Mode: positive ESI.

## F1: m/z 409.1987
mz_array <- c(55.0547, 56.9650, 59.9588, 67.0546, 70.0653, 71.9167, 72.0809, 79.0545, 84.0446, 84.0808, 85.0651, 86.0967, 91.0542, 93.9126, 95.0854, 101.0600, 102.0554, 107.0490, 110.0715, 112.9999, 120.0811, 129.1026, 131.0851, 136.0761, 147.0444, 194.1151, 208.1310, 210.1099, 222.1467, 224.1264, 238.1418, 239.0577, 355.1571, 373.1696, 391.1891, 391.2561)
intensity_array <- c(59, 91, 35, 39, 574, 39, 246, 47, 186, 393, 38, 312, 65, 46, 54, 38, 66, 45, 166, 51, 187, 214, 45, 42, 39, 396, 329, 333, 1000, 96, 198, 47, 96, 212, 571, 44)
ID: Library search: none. No confident formula. Mass differences fit H2O to 391.1891. Fragments with one fitting formula: 129.1026 C6H13N2O+, 86.0967 C5H12N+, 84.0808 C5H10N+, 72.0809 C4H10N+, 70.0653 C4H8N+. Observed at 2.6 min.

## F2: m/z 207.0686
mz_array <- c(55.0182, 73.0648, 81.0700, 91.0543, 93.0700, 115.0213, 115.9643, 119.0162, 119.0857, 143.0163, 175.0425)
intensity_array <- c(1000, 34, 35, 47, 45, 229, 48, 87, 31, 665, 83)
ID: Assigned ions: 143.0163 C6H7O2S+, 119.0162 C4H7O2S+, 115.0213 C5H7OS+, 55.0182 C3H3O+. Likely methyl 3-(3-methoxy-3-oxopropyl)sulfanylpropanoate, COC(=O)CCSCCC(=O)OC (C8H14O4S, [M+H]+). Estimated probability 0.72. Observed at 2.7 min.
Ranked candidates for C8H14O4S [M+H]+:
  methyl 3-(3-methoxy-3-oxopropyl)sulfanylpropanoate, COC(=O)CCSCCC(=O)OC (0.72)
  something else (0.28)

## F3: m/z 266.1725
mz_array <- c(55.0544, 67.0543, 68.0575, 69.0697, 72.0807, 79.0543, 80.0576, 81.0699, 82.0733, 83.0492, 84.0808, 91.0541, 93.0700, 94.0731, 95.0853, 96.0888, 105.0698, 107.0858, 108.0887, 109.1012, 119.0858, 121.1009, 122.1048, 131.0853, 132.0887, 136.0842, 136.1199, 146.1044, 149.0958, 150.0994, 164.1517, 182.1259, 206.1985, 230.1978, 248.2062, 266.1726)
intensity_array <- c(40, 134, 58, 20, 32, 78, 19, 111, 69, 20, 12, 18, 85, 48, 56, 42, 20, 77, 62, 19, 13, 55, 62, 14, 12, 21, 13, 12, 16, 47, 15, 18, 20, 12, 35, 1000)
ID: Tentative composition C13H25NNaO3+. Another ion of the same compound would help confirm this. Estimated probability 0.87. Observed at 2.7 min.

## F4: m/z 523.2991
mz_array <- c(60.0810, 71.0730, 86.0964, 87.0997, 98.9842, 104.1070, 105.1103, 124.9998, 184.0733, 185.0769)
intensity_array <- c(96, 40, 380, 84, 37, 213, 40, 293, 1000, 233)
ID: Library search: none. Candidate ion formulas, none certain: C25H44N2NaO8+, score 0.50. The first would be C25H44N2O8 as [M+Na]+. Assuming C25H44N2NaO8+: main product ions: 184.0733 C10H11NNaO+, 104.1070 C5H14NO+, 86.0964 C5H12N+, 60.0810 C3H10N+. Observed at 3.0 min.

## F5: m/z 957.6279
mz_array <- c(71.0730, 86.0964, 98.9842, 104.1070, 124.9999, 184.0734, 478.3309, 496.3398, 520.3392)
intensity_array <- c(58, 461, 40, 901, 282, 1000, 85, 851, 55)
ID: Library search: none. No confident formula. Fragments with one fitting formula: 104.1070 C5H14NO+, 86.0964 C5H12N+. Observed at 3.0 min.

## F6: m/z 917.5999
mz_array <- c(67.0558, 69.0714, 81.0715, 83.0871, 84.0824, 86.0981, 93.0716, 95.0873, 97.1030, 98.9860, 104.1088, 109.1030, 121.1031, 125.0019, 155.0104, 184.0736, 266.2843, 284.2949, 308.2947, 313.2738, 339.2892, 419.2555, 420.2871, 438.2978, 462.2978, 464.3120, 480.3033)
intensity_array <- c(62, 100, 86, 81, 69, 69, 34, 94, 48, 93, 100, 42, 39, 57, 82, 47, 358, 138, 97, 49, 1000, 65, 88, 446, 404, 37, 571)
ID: Tentative composition C44H91N2O13P2+. Another ion of the same compound would help confirm this. Estimated probability 0.50. Observed at 3.0 min.

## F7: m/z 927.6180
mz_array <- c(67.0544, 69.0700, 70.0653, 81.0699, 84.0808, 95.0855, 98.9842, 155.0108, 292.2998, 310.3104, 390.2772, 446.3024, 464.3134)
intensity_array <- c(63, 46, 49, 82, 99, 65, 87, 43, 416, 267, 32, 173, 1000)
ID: Main product ions: 464.3134 C23H47NO6P+, 292.2998 C20H38N+. Tentative composition C46H93N2O12P2+. Estimated probability 0.53. Observed at 3.1 min.

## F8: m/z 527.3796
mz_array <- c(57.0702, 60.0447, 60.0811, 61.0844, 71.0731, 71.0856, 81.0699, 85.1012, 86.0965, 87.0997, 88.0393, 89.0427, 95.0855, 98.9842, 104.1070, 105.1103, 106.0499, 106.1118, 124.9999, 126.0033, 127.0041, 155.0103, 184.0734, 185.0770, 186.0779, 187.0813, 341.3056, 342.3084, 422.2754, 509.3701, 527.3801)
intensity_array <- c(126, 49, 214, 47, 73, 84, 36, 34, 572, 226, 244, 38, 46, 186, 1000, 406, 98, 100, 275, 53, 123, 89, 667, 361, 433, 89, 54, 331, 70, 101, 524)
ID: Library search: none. No confident formula. Mass differences fit H2O to 509.3701. Fragments with one fitting formula: 104.1070 C5H14NO+, 88.0393 C3H6NO2+, 86.0965 C5H12N+, 60.0811 C3H10N+, 57.0702 C4H9+. Observed at 3.1 min.

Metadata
Source: Mus musculus
MS platform: Q Exactive
Preparation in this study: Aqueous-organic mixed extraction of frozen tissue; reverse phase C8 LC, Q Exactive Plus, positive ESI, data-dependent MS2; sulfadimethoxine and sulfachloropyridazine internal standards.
This injection: time: 89 days post infection; setting: 2.5 cm from anus; health: Chagas disease; material: large intestine tissue; treatment: Trypanosoma cruzi infection; method: reverse phase C8, positive ESI, Q Exactive Plus, ddMS2
Dataset: Mice GIMap Large-Intestine Positive
Repository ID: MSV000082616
